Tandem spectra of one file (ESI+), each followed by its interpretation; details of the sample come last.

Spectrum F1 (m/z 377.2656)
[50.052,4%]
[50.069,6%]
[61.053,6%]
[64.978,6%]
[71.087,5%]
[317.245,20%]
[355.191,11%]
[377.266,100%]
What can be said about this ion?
Composition C21H38NaO4+; not identified further. This scan alone may not settle the call. Elutes at 8.3 min.

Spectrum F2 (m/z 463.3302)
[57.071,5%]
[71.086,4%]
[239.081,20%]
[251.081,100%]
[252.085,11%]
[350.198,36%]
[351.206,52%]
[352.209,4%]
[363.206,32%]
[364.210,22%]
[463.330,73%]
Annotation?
[M+H]+ of C30H42N2O2; a weak lead is 1,4-bis(octylamino)anthracene-9,10-dione, CCCCCCCCNc1ccc(NCCCCCCCC)c2c1C(=O)c1ccccc1C2=O or something close to it. Class: Anthracenes. Elutes at 9.8 min.
Assigned peaks: 57.071 C4H9+; 239.081 C14H11N2O2+; 251.081 C15H11N2O2+; 350.198 C22H26N2O2+•; 351.206 C22H27N2O2+ (loss of C8H16); 363.206 C23H27N2O2+ (loss of C7H16); 463.330 C30H43N2O2+ (precursor)
Ranked candidates for C30H42N2O2 [M+H]+: 1,4-bis(octylamino)anthracene-9,10-dione, CCCCCCCCNc1ccc(NCCCCCCCC)c2c1C(=O)c1ccccc1C2=O 0.26; 1,4-bis(2-ethylhexylamino)anthracene-9,10-dione, CCCCC(CC)CNc1ccc(NCC(CC)CCCC)c2c1C(=O)c1ccccc1C2=O 0.26; not listed 0.48

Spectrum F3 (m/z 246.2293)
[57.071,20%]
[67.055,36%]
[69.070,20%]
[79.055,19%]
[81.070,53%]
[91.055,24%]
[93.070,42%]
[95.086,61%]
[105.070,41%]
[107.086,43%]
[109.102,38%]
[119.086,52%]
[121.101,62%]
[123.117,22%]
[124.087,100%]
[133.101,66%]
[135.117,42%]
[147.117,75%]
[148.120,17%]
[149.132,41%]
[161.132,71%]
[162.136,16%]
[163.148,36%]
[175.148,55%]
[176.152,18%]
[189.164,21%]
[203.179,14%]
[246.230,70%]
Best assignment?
Composition C18H29+; not identified further. The selected precursor is its M+1 isotope peak. Elutes at 7.4 min.

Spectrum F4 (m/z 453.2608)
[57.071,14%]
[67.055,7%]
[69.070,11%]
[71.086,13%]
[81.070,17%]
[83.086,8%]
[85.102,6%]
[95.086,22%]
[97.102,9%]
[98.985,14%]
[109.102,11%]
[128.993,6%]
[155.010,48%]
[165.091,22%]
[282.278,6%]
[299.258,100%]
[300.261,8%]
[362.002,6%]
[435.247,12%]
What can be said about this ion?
Best ion formula, uncertain: C21H42O8P+. Class: Glycerophospholipids. Elutes at 6.0 min.
Assigned peaks: 57.071 C4H9+; 67.055 C5H7+; 69.070 C5H9+; 71.086 C5H11+; 81.070 C6H9+; 83.086 C6H11+; 85.102 C6H13+; 95.086 C7H11+; 97.102 C7H13+; 98.985 H4O4P+; 109.102 C8H13+; 155.010 C3H8O5P+; 165.091 C10H13O2+; 299.258 C18H35O3+ (loss of C3H7O5P)

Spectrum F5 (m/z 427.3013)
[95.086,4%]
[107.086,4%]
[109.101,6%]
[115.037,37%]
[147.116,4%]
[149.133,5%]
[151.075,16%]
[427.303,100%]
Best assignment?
Small ions: 149.133 C11H17+, 109.101 C8H13+, 107.086 C8H11+, 95.086 C7H11+. Formula: undetermined. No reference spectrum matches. Elutes at 6.3 min.

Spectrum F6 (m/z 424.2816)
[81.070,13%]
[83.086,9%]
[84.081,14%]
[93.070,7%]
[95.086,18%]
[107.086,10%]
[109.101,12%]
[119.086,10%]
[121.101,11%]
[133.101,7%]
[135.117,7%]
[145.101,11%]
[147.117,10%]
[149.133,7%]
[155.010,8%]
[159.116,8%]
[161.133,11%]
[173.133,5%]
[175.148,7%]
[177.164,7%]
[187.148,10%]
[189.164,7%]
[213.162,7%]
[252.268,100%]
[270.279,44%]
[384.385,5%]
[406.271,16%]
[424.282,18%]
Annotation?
A weak lead: LPE O-15:1, C20H42NO6P, [M+H]+. Elutes at 6.0 min.
Assigned peaks: 81.070 C6H9+; 83.086 C6H11+; 84.081 C5H10N+; 93.070 C7H9+; 95.086 C7H11+; 107.086 C8H11+; 109.101 C8H13+; 119.086 C9H11+; 121.101 C9H13+; 133.101 C10H13+; 135.117 C10H15+; 145.101 C11H13+; 147.117 C11H15+; 149.133 C11H17+; 155.010 C3H8O5P+; 161.133 C12H17+; 173.133 C13H17+; 175.148 C13H19+; 177.164 C13H21+; 187.148 C14H19+; 189.164 C14H21+; 252.268 C17H34N+ (loss of C3H9O6P); 270.279 C17H36NO+ (loss of C3H7O5P); 406.271 C20H41NO5P+ (loss of H2O); 424.282 C20H43NO6P+ (precursor)

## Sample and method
Organism: Rattus norvegicus
Mass spectrometer: Q Exactive
Extract: methanol-water methanol-water (1:1)
Time: time point 1
Strain: Sprague Dawley
Method: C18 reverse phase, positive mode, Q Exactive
Latitude and longitude as deposited: 42.06 N, 87.67 W
Treatment: prebiotic diet (GOS and polydextrose)
Material: feces
Title: ONR Primary - Stool and Plasma
Repository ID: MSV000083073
